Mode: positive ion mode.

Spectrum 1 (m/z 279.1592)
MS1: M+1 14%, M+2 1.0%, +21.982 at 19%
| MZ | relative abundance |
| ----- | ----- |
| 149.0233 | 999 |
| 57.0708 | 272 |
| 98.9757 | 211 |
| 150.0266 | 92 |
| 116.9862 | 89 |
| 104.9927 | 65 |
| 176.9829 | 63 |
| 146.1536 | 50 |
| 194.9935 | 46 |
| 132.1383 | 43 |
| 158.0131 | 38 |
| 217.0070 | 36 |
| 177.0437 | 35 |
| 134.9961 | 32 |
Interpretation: [M+H]+ of C16H22O4; best candidate, uncertain: MEHP, CCCCC(CC)COC(=O)c1ccccc1C(=O)O. Class: Benzene and substituted derivatives. Elutes at 4.8 min. CE 30.
Possible structures for C16H22O4 [M+H]+ (probability): MEHP, CCCCC(CC)COC(=O)c1ccccc1C(=O)O 0.54; Dibutyl phthalate, CCCCOC(=O)c1ccccc1C(=O)OCCCC 0.08; Octyl hydrogen phthalate, CCCCCCCCOC(=O)c1ccccc1C(=O)O 0.06; Diisobutyl phthalate, CC(C)COC(=O)c1ccccc1C(=O)OCC(C)C 0.04; something else 0.28
Peak formulas, by exact mass: 149.0233 C8H5O3+; 57.0708 C4H9+

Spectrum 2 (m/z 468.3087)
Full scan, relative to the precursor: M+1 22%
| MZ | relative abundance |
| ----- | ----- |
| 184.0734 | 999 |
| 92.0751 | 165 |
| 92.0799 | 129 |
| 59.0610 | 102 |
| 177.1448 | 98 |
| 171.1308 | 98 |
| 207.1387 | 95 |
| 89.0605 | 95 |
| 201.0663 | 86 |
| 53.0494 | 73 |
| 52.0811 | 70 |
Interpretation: Ion formula probably C22H47NO7P+. Class: Glycerophospholipids. Elutes at 4.8 min. CE 30.
Peak formulas, by exact mass: 207.1387 C13H19O2+; 184.0734 C5H15NO4P+; 89.0605 C4H9O2+

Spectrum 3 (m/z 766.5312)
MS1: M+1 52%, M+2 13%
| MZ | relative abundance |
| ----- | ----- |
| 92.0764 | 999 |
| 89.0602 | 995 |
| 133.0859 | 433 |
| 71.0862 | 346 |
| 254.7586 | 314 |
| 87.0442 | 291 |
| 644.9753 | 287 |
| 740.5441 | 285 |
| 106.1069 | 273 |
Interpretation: Ion formula probably C39H76NO13+. Much of the strong signal is not assigned to this ion. Elutes at 4.8 min. CE 30.

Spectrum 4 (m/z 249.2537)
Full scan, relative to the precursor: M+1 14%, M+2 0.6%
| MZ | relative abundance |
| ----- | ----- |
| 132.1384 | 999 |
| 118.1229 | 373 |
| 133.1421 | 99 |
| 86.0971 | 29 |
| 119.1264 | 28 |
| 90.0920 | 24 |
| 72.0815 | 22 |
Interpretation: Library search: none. No confident formula. Fragments with one fitting formula: 132.1384 C7H18NO+, 118.1229 C6H16NO+. Elutes at 4.9 min. CE 30.

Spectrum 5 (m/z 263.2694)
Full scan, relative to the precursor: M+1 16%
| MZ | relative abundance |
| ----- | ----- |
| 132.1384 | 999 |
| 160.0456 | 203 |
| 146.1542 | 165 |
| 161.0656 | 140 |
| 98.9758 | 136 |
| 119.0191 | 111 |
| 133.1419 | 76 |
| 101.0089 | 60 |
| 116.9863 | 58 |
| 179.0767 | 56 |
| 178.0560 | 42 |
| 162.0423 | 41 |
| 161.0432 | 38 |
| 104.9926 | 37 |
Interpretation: Ion formula probably C14H35N2O2+. This ion alone may not settle the call. Elutes at 4.9 min. CE 30.
Peak formulas, by exact mass: 146.1542 C8H20NO+; 132.1384 C7H18NO+

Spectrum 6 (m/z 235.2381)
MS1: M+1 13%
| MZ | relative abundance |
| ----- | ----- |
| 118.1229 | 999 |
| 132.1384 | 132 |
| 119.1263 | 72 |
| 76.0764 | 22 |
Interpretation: Ion formula probably C12H31N2O2+. This spectrum alone may not be enough to confirm it. Elutes at 4.9 min. CE 30.
Peak formulas, by exact mass: 132.1384 C7H18NO+; 118.1229 C6H16NO+

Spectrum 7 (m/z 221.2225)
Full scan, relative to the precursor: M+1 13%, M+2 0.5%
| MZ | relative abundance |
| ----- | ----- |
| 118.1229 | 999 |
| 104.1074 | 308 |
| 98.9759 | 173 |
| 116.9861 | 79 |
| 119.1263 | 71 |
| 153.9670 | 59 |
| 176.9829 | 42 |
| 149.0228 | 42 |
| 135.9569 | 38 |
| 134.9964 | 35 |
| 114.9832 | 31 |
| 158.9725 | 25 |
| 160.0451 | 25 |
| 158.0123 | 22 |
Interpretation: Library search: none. No confident formula. Fragments with one fitting formula: 118.1229 C6H16NO+, 104.1074 C5H14NO+. Elutes at 4.9 min. CE 30.

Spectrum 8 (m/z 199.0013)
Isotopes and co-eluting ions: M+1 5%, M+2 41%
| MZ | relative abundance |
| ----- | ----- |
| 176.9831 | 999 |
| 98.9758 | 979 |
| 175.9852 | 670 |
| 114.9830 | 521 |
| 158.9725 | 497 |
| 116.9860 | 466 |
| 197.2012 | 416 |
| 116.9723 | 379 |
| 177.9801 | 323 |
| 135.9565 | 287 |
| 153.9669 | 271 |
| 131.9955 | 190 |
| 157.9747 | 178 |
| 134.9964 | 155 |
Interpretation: Reads as inorganic or metal-containing ion. Elutes at 4.9 min. CE 30.

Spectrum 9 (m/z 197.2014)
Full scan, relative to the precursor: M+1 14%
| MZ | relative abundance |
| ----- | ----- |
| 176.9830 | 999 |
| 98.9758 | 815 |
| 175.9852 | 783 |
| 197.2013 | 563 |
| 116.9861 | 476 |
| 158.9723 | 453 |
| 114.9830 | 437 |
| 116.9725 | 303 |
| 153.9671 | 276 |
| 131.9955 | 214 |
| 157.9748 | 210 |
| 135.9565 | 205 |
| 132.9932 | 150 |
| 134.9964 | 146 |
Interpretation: Ion formula probably C12H25N2+. This spectrum alone may not be enough to confirm it. Much of the strong signal is not assigned to this ion. Elutes at 4.9 min. CE 30.

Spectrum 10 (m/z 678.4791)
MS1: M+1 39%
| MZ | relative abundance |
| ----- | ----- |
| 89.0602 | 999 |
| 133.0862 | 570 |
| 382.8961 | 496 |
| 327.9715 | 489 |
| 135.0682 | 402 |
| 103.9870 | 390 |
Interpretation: Ion formula probably C35H68NO11+. A better scan would help confirm this. Elutes at 4.9 min. CE 30.
Peak formulas, by exact mass: 133.0862 C6H13O3+; 89.0602 C4H9O2+

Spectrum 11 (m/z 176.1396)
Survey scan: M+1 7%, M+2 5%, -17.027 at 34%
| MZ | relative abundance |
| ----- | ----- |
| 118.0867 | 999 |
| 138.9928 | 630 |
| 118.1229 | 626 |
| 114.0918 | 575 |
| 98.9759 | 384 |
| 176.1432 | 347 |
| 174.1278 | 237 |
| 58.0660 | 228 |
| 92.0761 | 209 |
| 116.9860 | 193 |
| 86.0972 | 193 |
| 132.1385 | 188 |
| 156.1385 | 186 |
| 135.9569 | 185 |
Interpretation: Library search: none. No confident formula. Fragments with one fitting formula: 132.1385 C7H18NO+, 118.1229 C6H16NO+, 118.0867 C5H12NO2+, 114.0918 C6H12NO+, 86.0972 C5H12N+. Elutes at 4.9 min. CE 30.

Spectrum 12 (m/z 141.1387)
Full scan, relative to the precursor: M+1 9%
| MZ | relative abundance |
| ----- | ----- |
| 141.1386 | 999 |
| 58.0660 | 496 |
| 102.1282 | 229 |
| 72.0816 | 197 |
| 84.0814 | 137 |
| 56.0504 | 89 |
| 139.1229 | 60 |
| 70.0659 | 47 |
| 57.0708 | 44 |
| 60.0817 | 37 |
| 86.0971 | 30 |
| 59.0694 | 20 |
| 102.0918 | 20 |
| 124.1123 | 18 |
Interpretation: Likely formula C8H16N2 ([M+H]+, ion C8H17N2+). Elutes at 4.9 min. CE 30.
Peak formulas, by exact mass: 141.1386 C8H17N2+ precursor; 102.1282 C6H16N+ (loss of C2HN); 86.0971 C5H12N+ (loss of C3H5N); 84.0814 C5H10N+ (loss of C3H7N); 72.0816 C4H10N+ (loss of C4H7N); 70.0659 C4H8N+ (loss of C4H9N); 60.0817 C3H10N+ (loss of C5H7N); 58.0660 C3H8N+ (loss of C5H9N); 57.0708 C4H9+ (loss of C4H8N2); 56.0504 C3H6N+ (loss of C5H11N)

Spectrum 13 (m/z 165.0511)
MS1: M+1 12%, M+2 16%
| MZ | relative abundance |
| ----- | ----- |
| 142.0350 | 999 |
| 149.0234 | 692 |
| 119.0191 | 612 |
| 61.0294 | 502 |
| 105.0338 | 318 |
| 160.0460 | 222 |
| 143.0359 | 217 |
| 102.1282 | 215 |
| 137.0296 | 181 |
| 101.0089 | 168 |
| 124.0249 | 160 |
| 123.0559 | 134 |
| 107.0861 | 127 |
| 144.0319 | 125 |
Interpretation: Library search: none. No confident formula. Elutes at 5.0 min. CE 30.

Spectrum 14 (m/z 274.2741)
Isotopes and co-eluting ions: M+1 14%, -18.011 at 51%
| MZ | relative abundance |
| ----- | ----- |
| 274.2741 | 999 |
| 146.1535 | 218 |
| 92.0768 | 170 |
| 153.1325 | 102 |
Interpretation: Ion formula probably C16H36NO2+. Elutes at 5.0 min. CE 30.

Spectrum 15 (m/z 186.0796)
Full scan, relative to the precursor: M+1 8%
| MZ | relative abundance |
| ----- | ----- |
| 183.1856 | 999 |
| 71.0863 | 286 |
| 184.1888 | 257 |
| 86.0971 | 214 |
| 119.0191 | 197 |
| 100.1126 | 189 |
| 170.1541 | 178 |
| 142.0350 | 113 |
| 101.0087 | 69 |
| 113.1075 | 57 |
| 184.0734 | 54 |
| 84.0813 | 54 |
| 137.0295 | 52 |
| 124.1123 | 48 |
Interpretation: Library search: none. No confident formula. Fragments with one fitting formula: 84.0813 C5H10N+, 71.0863 C5H11+. Elutes at 5.0 min. CE 30.

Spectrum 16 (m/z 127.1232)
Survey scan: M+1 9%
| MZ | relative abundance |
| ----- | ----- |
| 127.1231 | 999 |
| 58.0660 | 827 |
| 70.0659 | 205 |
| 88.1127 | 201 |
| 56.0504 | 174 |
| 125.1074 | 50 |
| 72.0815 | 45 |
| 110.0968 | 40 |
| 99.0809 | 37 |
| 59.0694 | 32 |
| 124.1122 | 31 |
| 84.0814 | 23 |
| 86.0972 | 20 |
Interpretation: Likely formula C7H14N2 ([M+H]+, ion C7H15N2+). Elutes at 5.0 min. CE 30.
Peak formulas, by exact mass: 127.1231 C7H15N2+ precursor; 110.0968 C7H12N+ (loss of NH3); 88.1127 C5H14N+ (loss of C2HN); 72.0815 C4H10N+ (loss of C3H5N); 70.0659 C4H8N+ (loss of C3H7N); 58.0660 C3H8N+ (loss of C4H7N); 56.0504 C3H6N+ (loss of C4H9N)

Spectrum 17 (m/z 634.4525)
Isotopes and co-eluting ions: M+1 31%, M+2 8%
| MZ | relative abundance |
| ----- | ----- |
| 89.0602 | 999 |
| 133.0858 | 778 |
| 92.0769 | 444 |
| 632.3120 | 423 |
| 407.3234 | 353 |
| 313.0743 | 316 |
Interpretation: [M+NH4]+ of C33H60O10; best candidate, uncertain: Nonoxynol-9, CCCCCCCCCc1ccc(OCCOCCOCCOCCOCCOCCOCCOCCOCCO)cc1. Elutes at 5.0 min. CE 30.
Possible structures for C33H60O10 [M+NH4]+ (probability): Nonoxynol-9, CCCCCCCCCc1ccc(OCCOCCOCCOCCOCCOCCOCCOCCOCCO)cc1 0.66; something else 0.34
Peak formulas, by exact mass: 133.0858 C6H13O3+; 89.0602 C4H9O2+

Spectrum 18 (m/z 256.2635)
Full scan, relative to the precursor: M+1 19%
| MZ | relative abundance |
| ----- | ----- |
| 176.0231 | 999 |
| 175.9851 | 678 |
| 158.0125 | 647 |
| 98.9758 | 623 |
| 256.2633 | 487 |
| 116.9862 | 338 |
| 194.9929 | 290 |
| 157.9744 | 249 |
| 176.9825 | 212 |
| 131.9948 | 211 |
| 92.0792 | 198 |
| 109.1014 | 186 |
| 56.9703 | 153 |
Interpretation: Ion formula probably C16H34NO+. This ion alone may not settle the call. Much of the strong signal is not assigned to this ion. Elutes at 5.0 min. CE 30.

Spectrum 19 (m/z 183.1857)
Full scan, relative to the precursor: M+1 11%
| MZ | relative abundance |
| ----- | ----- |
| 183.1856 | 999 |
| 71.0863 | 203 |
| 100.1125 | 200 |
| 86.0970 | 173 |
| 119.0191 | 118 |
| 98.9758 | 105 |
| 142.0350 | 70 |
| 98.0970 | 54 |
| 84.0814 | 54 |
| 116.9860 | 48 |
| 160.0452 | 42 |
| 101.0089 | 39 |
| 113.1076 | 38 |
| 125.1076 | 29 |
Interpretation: Likely formula C11H22N2 ([M+H]+, ion C11H23N2+). Elutes at 5.0 min. CE 30.
Peak formulas, by exact mass: 183.1856 C11H23N2+ precursor; 125.1076 C7H13N2+ (loss of C4H10); 113.1076 C6H13N2+ (loss of C5H10); 100.1125 C6H14N+ (loss of C5H9N); 98.0970 C6H12N+ (loss of C5H11N); 86.0970 C5H12N+ (loss of C6H11N); 84.0814 C5H10N+ (loss of C6H13N); 71.0863 C5H11+

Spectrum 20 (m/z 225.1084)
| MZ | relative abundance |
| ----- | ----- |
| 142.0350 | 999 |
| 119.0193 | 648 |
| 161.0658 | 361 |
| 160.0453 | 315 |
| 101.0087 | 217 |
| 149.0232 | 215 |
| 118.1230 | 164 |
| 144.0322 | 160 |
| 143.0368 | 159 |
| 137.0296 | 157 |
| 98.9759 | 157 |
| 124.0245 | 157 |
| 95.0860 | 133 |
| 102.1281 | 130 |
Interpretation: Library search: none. No confident formula. Fragments with one fitting formula: 95.0860 C7H11+. The spectrum may be mixed. Elutes at 5.0 min. CE 30.

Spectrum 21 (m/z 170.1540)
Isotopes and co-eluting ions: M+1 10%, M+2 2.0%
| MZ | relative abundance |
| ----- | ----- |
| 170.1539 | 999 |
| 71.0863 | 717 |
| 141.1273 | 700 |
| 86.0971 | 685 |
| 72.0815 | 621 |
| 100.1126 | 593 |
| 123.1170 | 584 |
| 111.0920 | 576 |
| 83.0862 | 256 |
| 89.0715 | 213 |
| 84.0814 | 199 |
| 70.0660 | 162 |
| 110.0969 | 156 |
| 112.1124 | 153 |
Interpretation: Likely formula C10H19NO ([M+H]+, ion C10H20NO+). Elutes at 5.0 min. CE 30.
Peak formulas, by exact mass: 170.1539 C10H20NO+ precursor; 141.1273 C9H17O+ (loss of CH3N); 123.1170 C9H15+ (loss of CH5NO); 112.1124 C7H14N+ (loss of C3H6O); 110.0969 C7H12N+ (loss of C3H8O); 100.1126 C6H14N+ (loss of C4H6O); 86.0971 C5H12N+ (loss of C5H8O); 84.0814 C5H10N+ (loss of C5H10O); 83.0862 C6H11+ (loss of C4H9NO); 72.0815 C4H10N+ (loss of C6H10O); 71.0863 C5H11+ (loss of C5H9NO); 70.0660 C4H8N+

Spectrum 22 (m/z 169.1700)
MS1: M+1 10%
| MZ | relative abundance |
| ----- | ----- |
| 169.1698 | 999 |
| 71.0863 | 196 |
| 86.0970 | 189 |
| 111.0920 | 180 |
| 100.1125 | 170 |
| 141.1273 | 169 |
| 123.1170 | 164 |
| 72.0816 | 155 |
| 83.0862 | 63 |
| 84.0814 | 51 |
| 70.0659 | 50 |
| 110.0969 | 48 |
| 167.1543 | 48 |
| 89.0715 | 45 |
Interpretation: Ion formula probably C10H21N2+. Elutes at 5.0 min. CE 30.
Peak formulas, by exact mass: 169.1698 C10H21N2+ precursor; 123.1170 C9H15+ (loss of CH6N2); 111.0920 C6H11N2+ (loss of C4H10); 110.0969 C7H12N+ (loss of C3H9N); 100.1125 C6H14N+ (loss of C4H7N); 86.0970 C5H12N+ (loss of C5H9N); 84.0814 C5H10N+ (loss of C5H11N); 83.0862 C6H11+ (loss of C4H10N2); 72.0816 C4H10N+ (loss of C6H11N); 71.0863 C5H11+ (loss of C5H10N2); 70.0659 C4H8N+ (loss of C6H13N)

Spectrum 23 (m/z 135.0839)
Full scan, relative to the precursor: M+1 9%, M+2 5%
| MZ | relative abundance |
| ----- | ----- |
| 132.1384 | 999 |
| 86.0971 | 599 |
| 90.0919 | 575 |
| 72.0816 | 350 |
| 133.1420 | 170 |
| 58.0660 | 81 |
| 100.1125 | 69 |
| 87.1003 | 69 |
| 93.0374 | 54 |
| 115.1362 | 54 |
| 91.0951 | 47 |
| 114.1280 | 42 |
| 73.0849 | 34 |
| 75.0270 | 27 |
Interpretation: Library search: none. No confident formula. Fragments with one fitting formula: 72.0816 C4H10N+. Elutes at 5.1 min. CE 30.

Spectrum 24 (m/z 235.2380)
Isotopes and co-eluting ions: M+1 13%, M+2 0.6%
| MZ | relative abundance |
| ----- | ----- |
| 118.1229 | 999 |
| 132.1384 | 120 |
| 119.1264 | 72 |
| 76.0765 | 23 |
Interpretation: Ion formula probably C12H31N2O2+. This spectrum alone may not be enough to confirm it. Elutes at 5.1 min. CE 30.
Peak formulas, by exact mass: 132.1384 C7H18NO+; 118.1229 C6H16NO+

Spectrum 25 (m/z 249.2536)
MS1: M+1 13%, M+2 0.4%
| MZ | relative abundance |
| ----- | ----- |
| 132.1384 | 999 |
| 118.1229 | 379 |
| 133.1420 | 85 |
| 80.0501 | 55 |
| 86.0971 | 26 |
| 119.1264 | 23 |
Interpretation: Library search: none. No confident formula. Fragments with one fitting formula: 132.1384 C7H18NO+, 118.1229 C6H16NO+. Elutes at 5.1 min. CE 30.

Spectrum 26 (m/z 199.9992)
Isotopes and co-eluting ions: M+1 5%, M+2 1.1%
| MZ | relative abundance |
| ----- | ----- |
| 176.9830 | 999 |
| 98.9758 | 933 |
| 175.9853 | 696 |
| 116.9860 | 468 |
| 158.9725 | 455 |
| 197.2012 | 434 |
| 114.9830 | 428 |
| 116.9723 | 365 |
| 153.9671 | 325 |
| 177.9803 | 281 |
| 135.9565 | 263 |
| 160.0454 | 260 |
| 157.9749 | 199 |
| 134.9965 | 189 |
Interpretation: Reads as inorganic or metal-containing ion. Elutes at 5.1 min. CE 30.

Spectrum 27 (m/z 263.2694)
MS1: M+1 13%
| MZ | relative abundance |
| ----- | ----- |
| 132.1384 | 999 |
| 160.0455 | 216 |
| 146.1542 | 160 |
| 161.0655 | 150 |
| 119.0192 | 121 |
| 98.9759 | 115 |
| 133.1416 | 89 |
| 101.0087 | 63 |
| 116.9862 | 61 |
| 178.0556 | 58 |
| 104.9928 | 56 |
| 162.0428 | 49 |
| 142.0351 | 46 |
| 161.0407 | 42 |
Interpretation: Ion formula probably C14H35N2O2+. This ion alone may not settle the call. Elutes at 5.1 min. CE 30.
Peak formulas, by exact mass: 146.1542 C8H20NO+; 132.1384 C7H18NO+

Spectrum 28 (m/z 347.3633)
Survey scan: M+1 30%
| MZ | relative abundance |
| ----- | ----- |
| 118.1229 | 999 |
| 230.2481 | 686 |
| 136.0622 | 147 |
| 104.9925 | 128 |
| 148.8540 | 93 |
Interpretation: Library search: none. No confident formula. Fragments with one fitting formula: 136.0622 C5H6N5+, 118.1229 C6H16NO+. Elutes at 5.1 min. CE 30.

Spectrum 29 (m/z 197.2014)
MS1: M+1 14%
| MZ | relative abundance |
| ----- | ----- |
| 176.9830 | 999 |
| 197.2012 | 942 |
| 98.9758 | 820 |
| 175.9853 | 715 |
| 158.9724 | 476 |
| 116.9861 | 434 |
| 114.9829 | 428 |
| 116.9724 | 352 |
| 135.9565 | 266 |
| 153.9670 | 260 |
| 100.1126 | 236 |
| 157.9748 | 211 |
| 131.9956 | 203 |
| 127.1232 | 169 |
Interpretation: Ion formula probably C12H25N2+. This spectrum alone may not be enough to confirm it. Much of the strong signal is not assigned to this ion. Elutes at 5.1 min. CE 30.

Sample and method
Organism or sample type: Homo sapiens
Mass spectrometer: Thermo Q Exactive Orbitrap
Strain: THP1
Material: cultured cells
Genotype: IFITM3 overexpression
Run details: group: THP1 Oe-IFITM3; chromatography: Reversed phase; ACQUITY UPLC HSS T3 (150 x 2.1mm,1.8um)
Title: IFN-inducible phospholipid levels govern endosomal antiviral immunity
